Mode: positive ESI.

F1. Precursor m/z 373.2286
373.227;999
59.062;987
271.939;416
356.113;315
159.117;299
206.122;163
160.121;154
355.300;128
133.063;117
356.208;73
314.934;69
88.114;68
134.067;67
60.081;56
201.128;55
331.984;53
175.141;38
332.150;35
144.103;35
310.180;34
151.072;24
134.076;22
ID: Small ions: 159.117 C12H15+, 60.081 C3H10N+. It comes off at 1.6 min.

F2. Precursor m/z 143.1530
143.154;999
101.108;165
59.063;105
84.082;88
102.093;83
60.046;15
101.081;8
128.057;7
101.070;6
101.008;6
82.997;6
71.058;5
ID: C8H19N2+; most likely C8H18N2 as [M+H]+. No structure assigned. Likely class: Organonitrogen compounds. It comes off at 1.6 min.
Chance of each structure for C8H18N2 [M+H]+: N,N'-di(propan-2-yl)ethene-1,2-diamine, CC(C)NC=CNC(C)C: 0.06; N,N'-di(propan-2-yl)ethanimidamide, CC(=NC(C)C)NC(C)C: 0.06; something else: 0.88

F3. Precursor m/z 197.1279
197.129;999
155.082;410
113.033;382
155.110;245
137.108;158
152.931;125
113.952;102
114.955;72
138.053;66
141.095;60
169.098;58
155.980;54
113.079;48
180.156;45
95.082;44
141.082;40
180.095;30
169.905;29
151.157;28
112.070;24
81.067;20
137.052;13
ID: Tentative composition C10H17N2O2+. The call may need more than this one scan. It comes off at 1.6 min.

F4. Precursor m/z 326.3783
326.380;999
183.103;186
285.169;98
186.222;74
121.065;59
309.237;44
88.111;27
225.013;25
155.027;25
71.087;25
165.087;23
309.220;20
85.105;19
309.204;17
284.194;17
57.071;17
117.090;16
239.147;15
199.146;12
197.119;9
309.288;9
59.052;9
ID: Tentative composition C22H48N+. It comes off at 1.6 min.

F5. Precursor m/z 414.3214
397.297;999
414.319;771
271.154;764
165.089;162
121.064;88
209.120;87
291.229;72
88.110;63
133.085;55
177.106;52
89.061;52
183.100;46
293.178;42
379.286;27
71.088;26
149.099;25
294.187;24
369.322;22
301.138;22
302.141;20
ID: C23H44NO5+; most likely C23H40O5 as [M+NH4]+. No structure assigned. This scan alone may not settle the call. It comes off at 1.6 min.
Chance of each structure for C23H40O5 [M+NH4]+: CCCCCCC(C)(C)c1ccc(OCCOCCOCCOCCO)cc1: 0.28; nonoxynol 4, CCCCCCCCCc1ccc(OCCOCCOCCOCCO)cc1: 0.16; CC(C)CCCCCCc1ccc(OCCOCCOCCOCCO)cc1: 0.05; CCCCCC(C)(CC)c1ccc(OCCOCCOCCOCCO)cc1: 0.03; something else: 0.48

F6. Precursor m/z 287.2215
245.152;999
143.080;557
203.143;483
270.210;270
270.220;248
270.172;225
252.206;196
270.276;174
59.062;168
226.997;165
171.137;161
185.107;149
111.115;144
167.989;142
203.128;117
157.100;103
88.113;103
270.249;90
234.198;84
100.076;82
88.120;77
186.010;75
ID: Assigned ions: 203.143 C14H19O+, 171.137 C10H19O2+. Tentative composition C16H31O4+. It comes off at 1.7 min.

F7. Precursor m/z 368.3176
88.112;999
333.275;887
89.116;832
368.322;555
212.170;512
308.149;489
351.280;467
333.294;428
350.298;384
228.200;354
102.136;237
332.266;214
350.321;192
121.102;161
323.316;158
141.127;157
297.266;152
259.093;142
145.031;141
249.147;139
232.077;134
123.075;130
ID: Ion formula C22H42NO3+; adduct and structure open. This scan alone may not settle the call. It comes off at 1.7 min.

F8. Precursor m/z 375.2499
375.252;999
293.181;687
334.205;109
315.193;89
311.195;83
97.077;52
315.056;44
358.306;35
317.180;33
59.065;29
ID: Ion formula C21H36NaO4+; adduct and structure open. This ion alone may not settle the call. It comes off at 1.7 min.

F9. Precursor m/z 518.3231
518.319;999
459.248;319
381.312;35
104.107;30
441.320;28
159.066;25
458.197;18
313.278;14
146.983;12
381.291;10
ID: Likely the lipid LPC 16:0 (C24H50NO7P, [M+Na]+). It comes off at 1.7 min.

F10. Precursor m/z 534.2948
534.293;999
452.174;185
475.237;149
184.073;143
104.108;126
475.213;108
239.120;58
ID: Ion formula C24H50KNO7P+; adduct and structure open. This ion alone may not settle the call. It comes off at 1.7 min.

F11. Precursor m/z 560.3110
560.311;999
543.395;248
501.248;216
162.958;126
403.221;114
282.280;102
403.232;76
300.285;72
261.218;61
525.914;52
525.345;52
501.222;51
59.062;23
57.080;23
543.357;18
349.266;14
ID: Tentative composition C26H52KNO7P+. This scan alone may not settle the call. It comes off at 1.7 min.

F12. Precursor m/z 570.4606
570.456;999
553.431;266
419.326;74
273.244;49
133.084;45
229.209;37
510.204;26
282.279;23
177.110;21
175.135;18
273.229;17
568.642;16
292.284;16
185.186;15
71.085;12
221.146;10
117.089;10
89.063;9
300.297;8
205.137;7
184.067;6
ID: Tentative composition C29H64NO9+. The call may need more than this one scan. It comes off at 1.7 min.
Chance of each structure for C29H60O9 [M+NH4]+: CCCCCCCCCCCCCOCCOCCOCCOCCOCCOCCOCCOCCO: 0.12; something else: 0.88

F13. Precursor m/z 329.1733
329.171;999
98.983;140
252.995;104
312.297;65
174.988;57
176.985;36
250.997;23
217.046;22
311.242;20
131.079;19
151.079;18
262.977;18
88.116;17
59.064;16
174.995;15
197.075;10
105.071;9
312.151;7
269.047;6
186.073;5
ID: Ion formula C18H26NaO4+; adduct and structure open. This ion alone may not settle the call. It comes off at 1.7 min.

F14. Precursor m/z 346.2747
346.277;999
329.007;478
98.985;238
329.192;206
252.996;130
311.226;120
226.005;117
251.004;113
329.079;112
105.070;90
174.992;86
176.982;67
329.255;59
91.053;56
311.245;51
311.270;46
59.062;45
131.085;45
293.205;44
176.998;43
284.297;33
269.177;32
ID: Small ions: 131.085 C10H11+, 105.070 C8H9+. It comes off at 1.7 min.

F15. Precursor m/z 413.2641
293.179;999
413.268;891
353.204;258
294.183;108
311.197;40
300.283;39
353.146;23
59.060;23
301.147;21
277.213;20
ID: Ranked ion formulas (unconfirmed): C21H37N2O6+ (59% of fragment height). It comes off at 1.7 min.

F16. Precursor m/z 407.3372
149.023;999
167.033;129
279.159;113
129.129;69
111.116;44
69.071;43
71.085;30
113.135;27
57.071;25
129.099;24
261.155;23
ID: Tentative composition C22H47O6+. This ion alone may not settle the call. It comes off at 1.8 min.

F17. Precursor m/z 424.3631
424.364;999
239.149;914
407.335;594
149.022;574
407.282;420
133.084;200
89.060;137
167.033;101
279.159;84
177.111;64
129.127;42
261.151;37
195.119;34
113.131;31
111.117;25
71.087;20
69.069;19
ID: [M+NH4]+ of C22H46O6; probably Laureth-5, CCCCCCCCCCCCOCCOCCOCCOCCOCCO or a near isomer. Likely class: Organooxygen compounds. This scan alone may not settle the call. It comes off at 1.8 min.
Chance of each structure for C22H46O6 [M+NH4]+: Laureth-5, CCCCCCCCCCCCOCCOCCOCCOCCOCCO: 0.70; CCCCCCCCCCC(C)OCCOCCOCCOCCOCCO: 0.03; something else: 0.27

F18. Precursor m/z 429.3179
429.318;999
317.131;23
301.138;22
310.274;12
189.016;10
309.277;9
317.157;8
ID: Ion formula C22H46NaO6+; adduct and structure open. This ion alone may not settle the call. It comes off at 1.8 min.

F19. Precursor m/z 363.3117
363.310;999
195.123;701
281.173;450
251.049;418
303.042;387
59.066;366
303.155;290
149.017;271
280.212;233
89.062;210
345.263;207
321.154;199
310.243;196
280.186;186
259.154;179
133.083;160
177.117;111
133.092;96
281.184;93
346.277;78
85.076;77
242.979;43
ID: Tentative composition C20H43O5+. This scan alone may not settle the call. It comes off at 1.9 min.

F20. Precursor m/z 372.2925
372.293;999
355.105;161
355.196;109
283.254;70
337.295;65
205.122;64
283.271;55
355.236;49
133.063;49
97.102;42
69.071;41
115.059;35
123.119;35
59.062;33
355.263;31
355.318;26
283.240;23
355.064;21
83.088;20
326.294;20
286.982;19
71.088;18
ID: Small ions: 97.102 C7H13+, 69.071 C5H9+. It comes off at 1.9 min.

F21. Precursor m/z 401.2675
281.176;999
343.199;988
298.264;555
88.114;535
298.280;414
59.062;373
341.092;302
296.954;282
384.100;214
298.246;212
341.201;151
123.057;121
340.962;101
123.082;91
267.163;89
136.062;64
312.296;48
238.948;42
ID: Tentative composition C20H42KO5+. This ion alone may not settle the call. It comes off at 1.9 min.

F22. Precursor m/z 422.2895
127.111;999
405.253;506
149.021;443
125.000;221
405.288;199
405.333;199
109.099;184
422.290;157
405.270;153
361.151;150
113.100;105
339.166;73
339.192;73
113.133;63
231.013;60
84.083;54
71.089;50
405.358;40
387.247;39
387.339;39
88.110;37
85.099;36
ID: Tentative composition C24H40NO5+. This scan alone may not settle the call. It comes off at 1.9 min.

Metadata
Source: Homo sapiens
Strain: HuH-7_Lok
Dose: 200 µM oleate for 24 h
Genotype: PPP1R3B knockdown (shRNA)
Medium: delipidated serum DMEM
Material: HuH-7_Lok liver cell line cells
Treatment: BSA-oleate
Dataset: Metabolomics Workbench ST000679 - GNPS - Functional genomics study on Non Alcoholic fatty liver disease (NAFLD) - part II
